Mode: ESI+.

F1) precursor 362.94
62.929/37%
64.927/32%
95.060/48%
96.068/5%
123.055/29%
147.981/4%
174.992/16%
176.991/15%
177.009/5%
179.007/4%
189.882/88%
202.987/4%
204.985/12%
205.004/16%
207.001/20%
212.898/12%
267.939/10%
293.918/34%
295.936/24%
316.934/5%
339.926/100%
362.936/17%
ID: Likely inorganic or metal-containing ion. tR 468 s.

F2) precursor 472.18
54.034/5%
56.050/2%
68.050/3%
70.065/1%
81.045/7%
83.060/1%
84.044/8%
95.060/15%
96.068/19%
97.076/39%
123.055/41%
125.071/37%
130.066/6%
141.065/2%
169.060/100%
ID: By mass alone: 130.066 C9H8N+, 125.071 C6H9N2O+, 97.076 C5H9N2+, 95.060 C5H7N2+, 84.044 C4H6NO+, 81.045 C4H5N2+. tR 469 s.

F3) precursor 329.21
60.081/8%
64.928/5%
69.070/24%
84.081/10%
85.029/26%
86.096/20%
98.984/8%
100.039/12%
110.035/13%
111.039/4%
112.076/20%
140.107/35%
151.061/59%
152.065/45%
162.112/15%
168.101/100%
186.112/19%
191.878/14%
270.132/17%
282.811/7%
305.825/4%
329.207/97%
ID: By mass alone: 140.107 C8H14NO+, 112.076 C6H10NO+, 110.035 C4H4N3O+, 100.039 C4H6NO2+, 86.096 C5H12N+, 85.029 C4H5O2+, 84.081 C5H10N+, 69.070 C5H9+, 60.081 C3H10N+. tR 470 s.

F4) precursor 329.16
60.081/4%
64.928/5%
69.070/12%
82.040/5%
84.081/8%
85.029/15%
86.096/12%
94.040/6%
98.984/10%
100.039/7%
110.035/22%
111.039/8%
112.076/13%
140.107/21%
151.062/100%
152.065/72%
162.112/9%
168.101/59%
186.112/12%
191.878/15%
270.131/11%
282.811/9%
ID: By mass alone: 140.107 C8H14NO+, 112.076 C6H10NO+, 110.035 C4H4N3O+, 100.039 C4H6NO2+, 94.040 C4H4N3+, 86.096 C5H12N+, 85.029 C4H5O2+, 84.081 C5H10N+, 82.040 C3H4N3+, 69.070 C5H9+. tR 472 s.

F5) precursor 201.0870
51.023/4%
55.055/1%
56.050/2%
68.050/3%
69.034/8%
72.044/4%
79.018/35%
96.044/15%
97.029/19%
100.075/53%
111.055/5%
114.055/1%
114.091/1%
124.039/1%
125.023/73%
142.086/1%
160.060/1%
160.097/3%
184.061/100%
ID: By mass alone: 111.055 C5H7N2O+, 100.075 C5H10NO+, 97.029 C5H5O2+, 96.044 C5H6NO+, 79.018 C5H3O+, 69.034 C4H5O+. tR 473 s.

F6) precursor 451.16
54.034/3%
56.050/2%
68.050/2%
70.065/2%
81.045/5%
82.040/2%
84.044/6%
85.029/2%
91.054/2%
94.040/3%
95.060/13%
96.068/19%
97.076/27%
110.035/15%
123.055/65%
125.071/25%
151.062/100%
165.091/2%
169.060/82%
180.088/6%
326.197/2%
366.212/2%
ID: By mass alone: 125.071 C6H9N2O+, 110.035 C4H4N3O+, 97.076 C5H9N2+, 95.060 C5H7N2+, 84.044 C4H6NO+, 81.045 C4H5N2+. tR 474 s.

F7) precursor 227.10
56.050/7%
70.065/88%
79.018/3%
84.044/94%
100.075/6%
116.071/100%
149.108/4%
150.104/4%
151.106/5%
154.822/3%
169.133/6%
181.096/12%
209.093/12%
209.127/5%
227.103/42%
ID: By mass alone: 116.071 C5H10NO2+, 100.075 C5H10NO+, 84.044 C4H6NO+, 70.065 C4H8N+, 56.050 C3H6N+. tR 477 s.

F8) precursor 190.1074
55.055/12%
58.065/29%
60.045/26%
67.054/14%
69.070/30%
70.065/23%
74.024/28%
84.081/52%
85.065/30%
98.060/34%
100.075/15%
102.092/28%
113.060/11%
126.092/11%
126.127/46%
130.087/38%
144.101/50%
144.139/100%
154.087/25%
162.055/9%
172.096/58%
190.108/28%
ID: By mass alone: 130.087 C6H12NO2+, 126.092 C7H12NO+, 113.060 C6H9O2+, 102.092 C5H12NO+, 100.075 C5H10NO+, 98.060 C5H8NO+, 85.065 C5H9O+, 84.081 C5H10N+, 74.024 C2H4NO2+, 70.065 C4H8N+, 69.070 C5H9+, 67.054 C5H7+, 60.045 C2H6NO+, 58.065 C3H8N+, 55.055 C4H7+. tR 477 s.

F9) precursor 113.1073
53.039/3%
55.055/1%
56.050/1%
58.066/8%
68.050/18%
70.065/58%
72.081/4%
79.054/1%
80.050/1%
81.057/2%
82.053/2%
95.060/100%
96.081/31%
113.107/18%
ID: By mass alone: 96.081 C6H10N+, 70.065 C4H8N+, 68.050 C4H6N+, 58.066 C3H8N+. tR 479 s.

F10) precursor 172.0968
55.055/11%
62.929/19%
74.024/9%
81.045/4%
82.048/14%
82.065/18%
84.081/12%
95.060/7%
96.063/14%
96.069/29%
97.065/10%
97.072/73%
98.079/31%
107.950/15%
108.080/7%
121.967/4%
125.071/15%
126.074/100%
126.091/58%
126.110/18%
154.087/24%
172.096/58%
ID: By mass alone: 154.087 C8H12NO2+, 126.091 C7H12NO+, 125.071 C6H9N2O+, 108.080 C7H10N+, 97.065 C6H9O+, 95.060 C5H7N2+, 84.081 C5H10N+, 82.065 C5H8N+, 74.024 C2H4NO2+, 55.055 C4H7+. tR 481 s.

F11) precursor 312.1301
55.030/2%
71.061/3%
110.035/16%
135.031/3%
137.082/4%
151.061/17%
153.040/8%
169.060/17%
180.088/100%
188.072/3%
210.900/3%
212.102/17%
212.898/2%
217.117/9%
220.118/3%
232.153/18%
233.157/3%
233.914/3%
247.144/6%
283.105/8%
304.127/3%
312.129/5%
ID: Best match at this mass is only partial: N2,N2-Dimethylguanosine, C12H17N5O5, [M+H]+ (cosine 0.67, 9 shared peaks). By mass alone: 169.060 C7H9N2O3+, 110.035 C4H4N3O+. tR 482 s.

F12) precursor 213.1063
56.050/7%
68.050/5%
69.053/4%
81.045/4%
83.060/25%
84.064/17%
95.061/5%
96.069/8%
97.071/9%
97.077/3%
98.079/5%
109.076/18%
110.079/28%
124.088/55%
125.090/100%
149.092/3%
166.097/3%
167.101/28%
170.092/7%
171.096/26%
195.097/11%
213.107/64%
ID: Ion formula C9H14N3O3+; adduct and structure open. What was isolated is the M+1 isotope of that ion. tR 482 s.

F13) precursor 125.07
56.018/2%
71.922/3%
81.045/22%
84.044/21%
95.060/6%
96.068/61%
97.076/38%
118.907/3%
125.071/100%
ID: By mass alone: 97.076 C5H9N2+, 95.060 C5H7N2+, 84.044 C4H6NO+, 81.045 C4H5N2+. tR 484 s.

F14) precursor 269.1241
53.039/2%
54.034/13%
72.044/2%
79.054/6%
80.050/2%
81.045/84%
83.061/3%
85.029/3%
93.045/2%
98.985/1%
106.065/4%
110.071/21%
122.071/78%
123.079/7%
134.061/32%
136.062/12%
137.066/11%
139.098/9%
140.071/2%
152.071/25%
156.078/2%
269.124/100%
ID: By mass alone: 152.071 C8H10NO2+, 139.098 C6H11N4+, 136.062 C5H6N5+, 122.071 C6H8N3+, 110.071 C5H8N3+, 106.065 C7H8N+, 81.045 C4H5N2+, 54.034 C3H4N+. tR 485 s.

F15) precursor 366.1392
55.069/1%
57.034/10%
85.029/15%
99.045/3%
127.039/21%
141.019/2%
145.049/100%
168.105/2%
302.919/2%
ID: By mass alone: 127.039 C6H7O3+, 85.029 C4H5O2+, 57.034 C3H5O+. tR 487 s.

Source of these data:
Sample origin: Homo sapiens
MS platform: Q Exactive
Study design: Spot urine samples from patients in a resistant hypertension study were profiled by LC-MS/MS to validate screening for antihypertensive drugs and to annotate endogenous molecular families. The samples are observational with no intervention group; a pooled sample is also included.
Method: pHILIC, Q Exactive, positive mode MS/MS
Extract: chloroform/methanol/water (1:3:1)
Clinical group: resistant hypertension patients
Material: urine
Smoking: ExSmoker
Title: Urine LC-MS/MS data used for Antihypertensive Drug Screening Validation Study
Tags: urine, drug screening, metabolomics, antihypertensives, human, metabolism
